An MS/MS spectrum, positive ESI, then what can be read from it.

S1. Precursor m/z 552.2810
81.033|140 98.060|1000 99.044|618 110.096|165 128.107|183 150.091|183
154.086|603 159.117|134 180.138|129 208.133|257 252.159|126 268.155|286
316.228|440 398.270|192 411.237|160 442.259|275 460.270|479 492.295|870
Likely formula C28H41NO10 ([M+H]+, ion C28H42NO10+). Estimated probability 0.71. Retention 441 s.
Annotated peaks: 81.033: C5H5O+; 98.060: C5H8NO+; 99.044: C5H7O2+; 110.096: C7H12N+; 128.107: C7H14NO+; 150.091: C9H12NO+; 154.086: C8H12NO2+; 159.117: C12H15+; 180.138: C11H18NO+; 208.133: C12H18NO2+; 252.159: C14H22NO3+; 268.155: C14H22NO4+; 316.228: C20H30NO2+; 398.270: C25H36NO3+; 411.237: C22H35O7+; 442.259: C26H36NO5+; 460.270: C26H38NO6+ (C2H4O4 lost)

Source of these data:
Organism: Burkholderia
Acquired on: Orbitrap ID-X
Study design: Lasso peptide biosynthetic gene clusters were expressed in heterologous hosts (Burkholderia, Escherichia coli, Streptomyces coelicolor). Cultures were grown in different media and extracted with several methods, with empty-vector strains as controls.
Sample metadata: medium: M9; extract: butanol; method: Orbitrap ID-X LC-MS/MS
Project: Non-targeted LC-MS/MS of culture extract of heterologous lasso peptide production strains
